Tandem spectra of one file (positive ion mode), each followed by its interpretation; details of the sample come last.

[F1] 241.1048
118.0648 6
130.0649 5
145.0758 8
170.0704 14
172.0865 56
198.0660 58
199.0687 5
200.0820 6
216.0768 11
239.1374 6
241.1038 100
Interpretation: Low-mass fragments fit 130.0649 C9H8N+, 118.0648 C8H8N+. Retention 5.4 min.

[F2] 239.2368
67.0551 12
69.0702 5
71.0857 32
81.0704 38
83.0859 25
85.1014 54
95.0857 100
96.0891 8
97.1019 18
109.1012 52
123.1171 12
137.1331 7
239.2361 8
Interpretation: Best ion formula, uncertain: C16H31O+. May be an in-source fragment. Estimated probability 0.59. Retention 16.0 min.
Peak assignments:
67.0551: C5H7+ loss of C11H24O
69.0702: C5H9+ loss of C11H22O
71.0857: C5H11+ loss of C11H20O
81.0704: C6H9+ loss of C10H22O
83.0859: C6H11+ loss of C10H20O
85.1014: C6H13+ loss of C10H18O
95.0857: C7H11+ loss of C9H20O
97.1019: C7H13+ loss of C9H18O
109.1012: C8H13+ loss of C8H18O
123.1171: C9H15+ loss of C7H16O
137.1331: C10H17+ loss of C6H14O
239.2361: precursor

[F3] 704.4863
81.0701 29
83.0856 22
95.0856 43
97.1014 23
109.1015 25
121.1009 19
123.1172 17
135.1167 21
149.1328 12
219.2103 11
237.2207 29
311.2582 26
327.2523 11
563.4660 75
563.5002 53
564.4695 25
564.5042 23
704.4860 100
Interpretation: Likely formula C37H70NO9P ([M+H]+, ion C37H71NO9P+). Likely class: Glycerophospholipids. Estimated probability 0.80. Retention 17.8 min.
Peak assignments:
81.0701: C6H9+
83.0856: C6H11+
95.0856: C7H11+
97.1014: C7H13+
109.1015: C8H13+
121.1009: C9H13+
123.1172: C9H15+
135.1167: C10H15+
149.1328: C11H17+
219.2103: C16H27+
237.2207: C16H29O+
311.2582: C19H35O3+
327.2523: C19H35O4+
563.4660: C35H63O5+ loss of C2H8NO4P
563.5002: C36H67O4+ loss of CH4NO5P
704.4860: precursor

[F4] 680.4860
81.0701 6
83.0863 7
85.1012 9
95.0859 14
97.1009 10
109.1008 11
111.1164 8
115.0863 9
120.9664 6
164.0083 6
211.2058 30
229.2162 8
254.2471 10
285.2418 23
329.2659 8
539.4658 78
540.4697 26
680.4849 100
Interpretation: Tentatively the lipid PE 30:0;O (C35H70NO9P, [M+H]+). Estimated probability 0.94. Retention 19.5 min.
Peak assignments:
81.0701: C6H9+
83.0863: C6H11+
85.1012: C6H13+
95.0859: C7H11+
97.1009: C7H13+
109.1008: C8H13+
111.1164: C8H15+
211.2058: C14H27O+
229.2162: C14H29O2+
254.2471: C16H32NO+
285.2418: C17H33O3+
329.2659: C19H37O4+
539.4658: C33H63O5+ loss of C2H8NO4P
680.4849: precursor

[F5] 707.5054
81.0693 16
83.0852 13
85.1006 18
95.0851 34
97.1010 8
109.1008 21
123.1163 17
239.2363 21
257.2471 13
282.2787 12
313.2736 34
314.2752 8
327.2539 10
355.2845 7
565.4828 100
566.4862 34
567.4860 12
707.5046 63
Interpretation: Low-mass fragments fit 123.1163 C9H15+, 109.1008 C8H13+, 97.1010 C7H13+, 95.0851 C7H11+, 85.1006 C6H13+, 83.0852 C6H11+. Retention 22.7 min.

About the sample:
Sample origin: Burkholderia
Instrument: impact
Time: 24 h
Strain: Burkholderia thailandensis E264
Extract: ethyl acetate
Medium: LB
Title: Burkholderia trimethoprim LB
